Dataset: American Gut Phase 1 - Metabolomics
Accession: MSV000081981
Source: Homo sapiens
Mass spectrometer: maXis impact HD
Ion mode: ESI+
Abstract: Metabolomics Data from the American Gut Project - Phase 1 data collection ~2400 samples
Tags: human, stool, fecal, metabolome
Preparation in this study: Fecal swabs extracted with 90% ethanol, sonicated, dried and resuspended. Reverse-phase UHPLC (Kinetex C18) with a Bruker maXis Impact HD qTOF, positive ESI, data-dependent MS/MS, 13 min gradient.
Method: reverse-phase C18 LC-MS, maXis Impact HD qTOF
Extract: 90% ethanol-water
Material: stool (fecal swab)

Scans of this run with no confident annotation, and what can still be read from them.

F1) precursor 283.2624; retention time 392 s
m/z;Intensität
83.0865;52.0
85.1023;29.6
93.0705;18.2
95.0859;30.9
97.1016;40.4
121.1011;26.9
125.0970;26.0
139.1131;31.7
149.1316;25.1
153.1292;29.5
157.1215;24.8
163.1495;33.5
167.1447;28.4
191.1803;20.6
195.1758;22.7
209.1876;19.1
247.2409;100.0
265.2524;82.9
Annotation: The ion is C18H35O2+. A better scan would help confirm this.

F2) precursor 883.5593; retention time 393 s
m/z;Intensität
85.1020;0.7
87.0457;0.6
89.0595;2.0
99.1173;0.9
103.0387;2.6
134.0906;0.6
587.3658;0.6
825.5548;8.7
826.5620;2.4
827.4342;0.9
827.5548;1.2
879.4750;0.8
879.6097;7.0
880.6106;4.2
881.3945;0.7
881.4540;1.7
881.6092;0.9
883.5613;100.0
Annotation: Low-mass fragments fit 103.0387 C4H7O3+, 99.1173 C7H15+, 89.0595 C4H9O2+. No formula scored well. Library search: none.

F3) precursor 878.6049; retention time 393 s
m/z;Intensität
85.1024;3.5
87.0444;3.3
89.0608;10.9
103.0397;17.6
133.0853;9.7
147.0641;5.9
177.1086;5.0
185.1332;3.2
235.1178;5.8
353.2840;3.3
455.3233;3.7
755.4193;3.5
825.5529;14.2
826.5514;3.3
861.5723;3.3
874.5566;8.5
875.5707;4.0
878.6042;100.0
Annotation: Ion formula probably C42H88NO17+. The call may need more than this one scan.

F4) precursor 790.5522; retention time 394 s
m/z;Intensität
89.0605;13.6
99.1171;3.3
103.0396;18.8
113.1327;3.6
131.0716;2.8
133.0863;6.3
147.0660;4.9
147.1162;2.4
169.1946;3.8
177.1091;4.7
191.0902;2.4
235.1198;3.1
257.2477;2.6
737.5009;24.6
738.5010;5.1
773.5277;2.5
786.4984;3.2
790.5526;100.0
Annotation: Low-mass fragments fit 169.1946 C12H25+, 133.0863 C6H13O3+, 113.1327 C8H17+, 103.0396 C4H7O3+, 99.1171 C7H15+. No formula scored well. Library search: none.

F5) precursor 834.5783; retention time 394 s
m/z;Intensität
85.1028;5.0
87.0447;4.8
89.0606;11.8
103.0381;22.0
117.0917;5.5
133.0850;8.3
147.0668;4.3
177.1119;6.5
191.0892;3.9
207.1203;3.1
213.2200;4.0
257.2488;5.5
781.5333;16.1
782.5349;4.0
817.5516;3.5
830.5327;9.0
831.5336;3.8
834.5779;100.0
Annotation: Mass differences fit NH3 to 817.5516. Low-mass fragments fit 147.0668 C7H7N4+, 117.0917 C6H13O2+, 87.0447 C4H7O2+. No formula scored well. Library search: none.

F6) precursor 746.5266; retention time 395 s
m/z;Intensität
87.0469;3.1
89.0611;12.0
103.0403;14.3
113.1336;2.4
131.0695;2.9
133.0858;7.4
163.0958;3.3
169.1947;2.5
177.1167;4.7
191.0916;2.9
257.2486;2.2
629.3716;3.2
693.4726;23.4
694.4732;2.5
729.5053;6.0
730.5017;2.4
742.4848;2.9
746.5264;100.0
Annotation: Ion formula probably C36H76NO14+. A better scan would help confirm this.

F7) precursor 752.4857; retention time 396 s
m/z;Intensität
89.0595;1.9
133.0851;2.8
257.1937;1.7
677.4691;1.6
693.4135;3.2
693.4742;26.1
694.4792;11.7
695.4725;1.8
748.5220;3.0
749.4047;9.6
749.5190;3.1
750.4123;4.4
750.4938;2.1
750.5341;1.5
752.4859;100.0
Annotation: Mass differences fit C3H9N to 693.4135. Low-mass fragments fit 89.0595 C4H9O2+. No formula scored well. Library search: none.

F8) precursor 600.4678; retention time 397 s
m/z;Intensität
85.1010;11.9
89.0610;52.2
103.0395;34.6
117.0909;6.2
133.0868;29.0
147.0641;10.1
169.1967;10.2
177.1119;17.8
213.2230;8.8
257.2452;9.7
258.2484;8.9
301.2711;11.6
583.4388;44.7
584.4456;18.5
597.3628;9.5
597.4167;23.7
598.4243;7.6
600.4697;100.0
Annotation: The ion is C30H66NO10+.

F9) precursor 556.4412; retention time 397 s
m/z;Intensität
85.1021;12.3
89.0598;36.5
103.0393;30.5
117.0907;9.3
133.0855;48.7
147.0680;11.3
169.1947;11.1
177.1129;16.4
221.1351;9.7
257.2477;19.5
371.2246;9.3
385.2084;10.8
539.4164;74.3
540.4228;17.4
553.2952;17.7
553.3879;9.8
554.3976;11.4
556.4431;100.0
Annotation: Tentatively Octaethylene glycol monododecyl ether, CCCCCCCCCCCCOCCOCCOCCOCCOCCOCCOCCOCCO or a related isomer (C28H58O9, [M+NH4]+). Estimated probability 0.59.
Chance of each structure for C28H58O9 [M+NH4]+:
- Octaethylene glycol monododecyl ether, CCCCCCCCCCCCOCCOCCOCCOCCOCCOCCOCCOCCO, p=0.59
- none of these, p=0.41
Fragment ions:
- 85.1021: C6H13+
- 89.0598: C4H9O2+
- 103.0393: C4H7O3+
- 117.0907: C6H13O2+
- 133.0855: C6H13O3+
- 169.1947: C12H25+
- 177.1129: C8H17O4+
- 257.2477: C16H33O2+
- 539.4164: C28H59O9+
- 556.4431: C28H62NO9+ precursor

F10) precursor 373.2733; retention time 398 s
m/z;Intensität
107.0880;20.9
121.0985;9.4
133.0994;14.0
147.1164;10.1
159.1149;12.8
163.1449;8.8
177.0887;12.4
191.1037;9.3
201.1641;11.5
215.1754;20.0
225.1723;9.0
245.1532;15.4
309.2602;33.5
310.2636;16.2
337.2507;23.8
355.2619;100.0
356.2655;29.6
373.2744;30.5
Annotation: The ion is C24H37O3+. A better scan would help confirm this.

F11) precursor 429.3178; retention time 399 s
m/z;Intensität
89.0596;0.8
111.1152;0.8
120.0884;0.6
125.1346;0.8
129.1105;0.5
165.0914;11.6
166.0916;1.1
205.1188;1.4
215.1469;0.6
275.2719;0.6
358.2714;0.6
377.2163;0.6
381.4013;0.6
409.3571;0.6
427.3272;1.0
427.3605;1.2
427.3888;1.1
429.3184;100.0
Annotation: Tentatively Laureth-5, CCCCCCCCCCCCOCCOCCOCCOCCOCCO or a related isomer (C22H46O6, [M+Na]+). This ion alone may not settle the call. Estimated probability 0.55.
Fragment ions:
- 165.0914: C10H13O2+
- 429.3184: C22H46NaO6+ precursor

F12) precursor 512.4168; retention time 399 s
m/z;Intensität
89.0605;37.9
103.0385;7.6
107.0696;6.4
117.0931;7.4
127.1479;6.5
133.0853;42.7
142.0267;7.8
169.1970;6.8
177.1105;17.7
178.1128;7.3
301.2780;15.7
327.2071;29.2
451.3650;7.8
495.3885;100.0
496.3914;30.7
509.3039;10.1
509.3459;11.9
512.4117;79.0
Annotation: Low-mass fragments fit 127.1479 C9H19+, 103.0385 C4H7O3+. No formula scored well. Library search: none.

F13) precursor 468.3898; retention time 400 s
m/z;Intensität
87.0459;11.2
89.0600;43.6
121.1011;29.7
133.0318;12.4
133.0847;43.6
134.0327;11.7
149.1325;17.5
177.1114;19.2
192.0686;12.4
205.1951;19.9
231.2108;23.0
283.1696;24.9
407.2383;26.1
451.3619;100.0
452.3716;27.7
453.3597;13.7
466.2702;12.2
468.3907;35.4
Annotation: Ion formula probably C24H54NO7+. A better scan would help confirm this. Estimated probability 0.72.
Chance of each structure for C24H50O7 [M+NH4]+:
- Hexaethylene glycol monododecyl ether, CCCCCCCCCCCCOCCOCCOCCOCCOCCOCCO, p=0.28
- none of these, p=0.72
Fragment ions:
- 121.1011: C9H13+
- 149.1325: C11H17+
- 205.1951: C15H25+
- 231.2108: C17H27+
- 451.3619: C24H51O7+
- 468.3907: C24H54NO7+ precursor

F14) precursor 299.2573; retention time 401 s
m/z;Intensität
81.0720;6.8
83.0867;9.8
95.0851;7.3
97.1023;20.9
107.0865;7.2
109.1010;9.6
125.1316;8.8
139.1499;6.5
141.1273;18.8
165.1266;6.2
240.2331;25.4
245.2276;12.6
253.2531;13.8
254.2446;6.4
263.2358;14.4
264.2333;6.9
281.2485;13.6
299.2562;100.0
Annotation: Mass differences fit H2O to 281.2485, 2 H2O to 263.2358, CH2O2 to 253.2531. Low-mass fragments fit 141.1273 C9H17O+, 109.1010 C8H13+, 95.0851 C7H11+. No formula scored well. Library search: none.

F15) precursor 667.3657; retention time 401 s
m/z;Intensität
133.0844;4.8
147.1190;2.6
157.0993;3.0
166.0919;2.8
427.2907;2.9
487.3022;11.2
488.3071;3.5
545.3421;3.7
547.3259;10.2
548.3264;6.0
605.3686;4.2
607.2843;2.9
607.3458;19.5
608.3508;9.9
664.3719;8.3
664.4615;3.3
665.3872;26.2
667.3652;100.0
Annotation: Mass differences fit C2H4O2 to 607.3458, C6H12O6 to 487.3022. No formula scored well. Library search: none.

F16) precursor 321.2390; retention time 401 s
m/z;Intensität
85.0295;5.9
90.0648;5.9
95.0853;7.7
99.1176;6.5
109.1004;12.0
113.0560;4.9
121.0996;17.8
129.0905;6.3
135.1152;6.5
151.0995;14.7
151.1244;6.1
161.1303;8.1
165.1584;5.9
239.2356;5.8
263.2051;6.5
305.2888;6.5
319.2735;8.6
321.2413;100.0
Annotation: Ion C18H34NaO3+, likely [M+Na]+ of C18H34O3; structure open.

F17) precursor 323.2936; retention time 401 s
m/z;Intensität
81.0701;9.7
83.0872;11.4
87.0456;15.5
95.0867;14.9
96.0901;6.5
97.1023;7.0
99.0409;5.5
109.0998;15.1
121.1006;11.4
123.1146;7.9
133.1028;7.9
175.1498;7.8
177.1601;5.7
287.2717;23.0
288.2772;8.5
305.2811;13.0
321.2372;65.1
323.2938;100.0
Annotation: The ion is C21H39O2+. A better scan would help confirm this.

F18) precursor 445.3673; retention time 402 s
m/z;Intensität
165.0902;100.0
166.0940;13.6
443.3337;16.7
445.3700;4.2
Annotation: Ion C29H49O3+, likely [M+H]+ of C29H48O3; structure open. Class: Prenol lipids. A better scan would help confirm this. Estimated probability 0.78.
Chance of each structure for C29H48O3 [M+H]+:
- Cc1c(C)c2c(c(C)c1O)CCC(C)(CCCC(C)CCCC(C)CCCC(C)C=O)O2 (in silico), p=0.07
- Cc1c(C)c2c(c(C)c1O)CC(=O)C(C)(CCCC(C)CCCC(C)CCCC(C)C)O2, p=0.04
- Cc1c(C)c2c(c(C)c1O)CCC(C)(CCCC(C)CCCC(C)CCCC1(C)CO1)O2 (in silico), p=0.03
- none of these, p=0.86
Fragment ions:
- 165.0902: C10H13O2+
- 445.3700: C29H49O3+ precursor

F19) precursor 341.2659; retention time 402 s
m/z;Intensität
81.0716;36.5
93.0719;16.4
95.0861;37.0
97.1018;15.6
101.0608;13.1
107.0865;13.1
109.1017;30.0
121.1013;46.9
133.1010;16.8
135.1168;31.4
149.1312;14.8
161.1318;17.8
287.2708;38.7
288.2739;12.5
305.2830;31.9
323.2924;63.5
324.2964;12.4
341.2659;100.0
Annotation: Ion C18H38NaO4+, likely [M+Na]+ of C18H38O4; structure open. This ion alone may not settle the call. Estimated probability 0.82.
Fragment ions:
- 95.0861: C7H11+
- 97.1018: C7H13+
- 107.0865: C8H11+
- 109.1017: C8H13+
- 121.1013: C9H13+
- 133.1010: C10H13+
- 135.1168: C10H15+
- 161.1318: C12H17+
- 341.2659: C18H38NaO4+ precursor

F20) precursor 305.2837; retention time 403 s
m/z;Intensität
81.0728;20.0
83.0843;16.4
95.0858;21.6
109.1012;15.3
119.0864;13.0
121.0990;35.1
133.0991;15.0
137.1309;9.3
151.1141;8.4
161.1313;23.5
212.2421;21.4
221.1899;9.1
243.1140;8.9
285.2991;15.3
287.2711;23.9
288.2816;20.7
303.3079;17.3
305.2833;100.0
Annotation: The ion is C21H37O+.

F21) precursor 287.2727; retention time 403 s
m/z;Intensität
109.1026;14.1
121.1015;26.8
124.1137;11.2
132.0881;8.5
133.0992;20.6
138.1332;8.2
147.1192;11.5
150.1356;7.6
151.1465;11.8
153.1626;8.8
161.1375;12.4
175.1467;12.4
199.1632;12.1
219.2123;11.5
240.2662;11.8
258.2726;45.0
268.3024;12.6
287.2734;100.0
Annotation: The ion is C21H35+. A better scan would help confirm this.

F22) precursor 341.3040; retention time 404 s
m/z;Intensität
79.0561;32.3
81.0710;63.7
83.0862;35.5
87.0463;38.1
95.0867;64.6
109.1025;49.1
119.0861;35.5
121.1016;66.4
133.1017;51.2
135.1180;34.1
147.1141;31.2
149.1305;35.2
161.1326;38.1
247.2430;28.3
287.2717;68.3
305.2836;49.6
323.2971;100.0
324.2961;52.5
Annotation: The ion is C21H41O3+. A better scan would help confirm this.

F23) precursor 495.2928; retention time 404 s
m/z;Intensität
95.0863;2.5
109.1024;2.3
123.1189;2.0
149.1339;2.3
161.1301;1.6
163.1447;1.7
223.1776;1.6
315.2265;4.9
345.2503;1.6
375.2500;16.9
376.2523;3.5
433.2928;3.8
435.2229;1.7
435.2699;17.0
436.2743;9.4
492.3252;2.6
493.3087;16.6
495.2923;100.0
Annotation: The ion is C25H44NaO8+. A better scan would help confirm this.

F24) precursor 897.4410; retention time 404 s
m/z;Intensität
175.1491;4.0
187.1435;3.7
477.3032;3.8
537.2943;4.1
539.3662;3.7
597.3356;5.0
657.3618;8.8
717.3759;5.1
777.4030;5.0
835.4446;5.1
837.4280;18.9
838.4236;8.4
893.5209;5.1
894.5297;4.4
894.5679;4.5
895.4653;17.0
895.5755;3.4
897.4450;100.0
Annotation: Ion formula probably C50H66NaO13+. A better scan would help confirm this.

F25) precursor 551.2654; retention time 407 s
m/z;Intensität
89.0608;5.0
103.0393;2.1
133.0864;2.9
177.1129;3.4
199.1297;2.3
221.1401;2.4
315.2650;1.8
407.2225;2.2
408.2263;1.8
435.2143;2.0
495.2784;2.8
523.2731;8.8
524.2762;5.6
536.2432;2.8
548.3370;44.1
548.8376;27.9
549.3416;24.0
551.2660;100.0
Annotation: Mass differences fit CO to 523.2731. Low-mass fragments fit 133.0864 C6H13O3+. No formula scored well. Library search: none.
